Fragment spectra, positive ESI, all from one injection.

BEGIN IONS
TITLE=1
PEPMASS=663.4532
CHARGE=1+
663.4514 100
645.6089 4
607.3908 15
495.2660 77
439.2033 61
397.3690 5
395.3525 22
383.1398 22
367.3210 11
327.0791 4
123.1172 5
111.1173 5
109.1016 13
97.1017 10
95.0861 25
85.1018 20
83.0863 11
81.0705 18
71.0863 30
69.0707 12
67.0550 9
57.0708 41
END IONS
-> Fragments with one fitting formula: 123.1172 C9H15+, 111.1173 C8H15+, 109.1016 C8H13+, 97.1017 C7H13+, 95.0861 C7H11+, 85.1018 C6H13+, 83.0863 C6H11+, 81.0705 C6H9+, 71.0863 C5H11+, 69.0707 C5H9+, 67.0550 C5H7+. RT 21.9 min.

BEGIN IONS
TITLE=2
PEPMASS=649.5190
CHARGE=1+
649.5231 100 C43H69O4+ precursor
135.1172 4 C10H15+
133.1014 3 C10H13+
131.0855 6 C10H11+
129.0701 3 C10H9+
121.1015 7 C9H13+
119.0860 4 C9H11+
117.0701 6 C9H9+
109.1014 7 C8H13+
107.0860 7 C8H11+
105.0703 8 C8H9+
97.1017 4 C7H13+
95.0861 13 C7H11+
93.0705 13 C7H9+
91.0548 14 C7H7+
83.0863 9 C6H11+
81.0706 13 C6H9+
79.0550 13 C6H7+
69.0707 12 C5H9+
67.0551 16 C5H7+
57.0708 6 C4H9+
55.0552 6 C4H7+
END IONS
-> C43H69O4+; most likely C43H70O5 as [M+H-H2O]+. No structure assigned. Likely class: Glycerolipids. RT 21.8 min.

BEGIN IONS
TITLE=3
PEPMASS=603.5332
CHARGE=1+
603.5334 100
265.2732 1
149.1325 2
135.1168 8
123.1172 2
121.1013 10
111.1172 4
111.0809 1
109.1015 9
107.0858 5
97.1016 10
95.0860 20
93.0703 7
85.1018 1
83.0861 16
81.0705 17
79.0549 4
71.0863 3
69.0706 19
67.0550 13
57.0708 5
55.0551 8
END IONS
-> Tentative formulas, best first: C39H71O4+ (score 0.82, explains 100%). Top candidate: [M+H]+ of C39H70O4. If C39H71O4+: fragment formulas: 149.1325 C11H17+, 135.1168 C10H15+, 123.1172 C9H15+, 121.1013 C9H13+, 111.1172 C8H15+, 111.0809 C7H11O+, 109.1015 C8H13+, 107.0858 C8H11+, 97.1016 C7H13+, 95.0860 C7H11+, 93.0703 C7H9+, 85.1018 C6H13+, 83.0861 C6H11+, 81.0705 C6H9+, 79.0549 C6H7+, 71.0863 C5H11+, 69.0706 C5H9+, 67.0550 C5H7+, 57.0708 C4H9+, 55.0551 C4H7+. RT 22.0 min.

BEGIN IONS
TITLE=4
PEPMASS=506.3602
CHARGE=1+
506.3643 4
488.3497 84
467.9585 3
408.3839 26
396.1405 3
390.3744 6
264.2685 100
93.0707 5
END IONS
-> Composition C26H53NO6P+; not identified further. RT 21.9 min.

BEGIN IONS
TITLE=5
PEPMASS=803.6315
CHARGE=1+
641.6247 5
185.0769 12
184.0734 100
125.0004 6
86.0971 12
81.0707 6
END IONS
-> Fragments with one fitting formula: 86.0971 C5H12N+, 81.0707 C6H9+. RT 21.8 min.

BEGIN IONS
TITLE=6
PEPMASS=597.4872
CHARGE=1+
572.6680 18
451.8817 17
290.7903 18
180.7909 16
145.1004 19
141.8605 15
133.1014 13 C10H13+
121.1012 17 C9H13+
119.0860 21 C9H11+
109.1016 23 C8H13+
107.0870 12
95.0862 60 C7H11+
93.0704 24 C7H9+
91.0549 21 C7H7+
83.8901 14
81.0705 100 C6H9+
71.0865 29 C5H11+
69.0708 15 C5H9+
67.0551 31 C5H7+
57.0708 32 C4H9+
END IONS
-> Tentative composition C39H65O4+. This scan alone may not settle the call. RT 21.9 min.

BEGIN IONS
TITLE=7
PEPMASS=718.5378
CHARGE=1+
718.5459 5 C39H77NO8P+ precursor
701.5078 5
603.5346 100
419.2531 4
339.2894 4 C21H39O3+
265.2521 4
184.0734 8
155.0106 5 C3H8O5P+
149.1324 4 C11H17+
135.1168 10 C10H15+
121.1015 11 C9H13+
111.1171 4 C8H15+
109.1016 11 C8H13+
97.1017 13 C7H13+
95.0860 18 C7H11+
93.0704 4 C7H9+
83.0862 15 C6H11+
81.0705 15 C6H9+
69.0707 15 C5H9+
67.0551 11 C5H7+
57.0708 5 C4H9+
55.0551 5 C4H7+
END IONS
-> Composition C39H77NO8P+; not identified further. Likely class: Glycerophospholipids. RT 21.9 min.

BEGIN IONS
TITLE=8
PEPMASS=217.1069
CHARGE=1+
217.1072 82 C10H17O5+ precursor
199.0972 7 C10H15O4+ (H2O lost)
173.0809 100 C8H13O4+ (C2H4O lost)
155.0703 80 C8H11O3+ (C2H6O2 lost)
129.0549 21 C6H9O3+ (C4H8O2 lost)
111.0446 45 C6H7O2+
101.0603 15 C5H9O2+
89.0604 13 C4H9O2+
83.0497 5 C5H7O+
72.0760 14
55.0552 5 C4H7+
END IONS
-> Tentatively Lactone G (AA-DEG), O=C1CCCCC(=O)OCCOCCO1 (C10H16O5, [M+H]+). RT 21.9 min.
Possible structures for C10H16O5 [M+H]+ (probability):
Lactone G (AA-DEG), O=C1CCCCC(=O)OCCOCCO1: 0.61
something else: 0.39

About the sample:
Species: Mus musculus
Instrument: Q Exactive
Genotype: wild type
Method: reverse phase LC, Q Exactive, positive mode
Material: whole brain
Extract: chloroform lipid extract, 3x diluted
Title: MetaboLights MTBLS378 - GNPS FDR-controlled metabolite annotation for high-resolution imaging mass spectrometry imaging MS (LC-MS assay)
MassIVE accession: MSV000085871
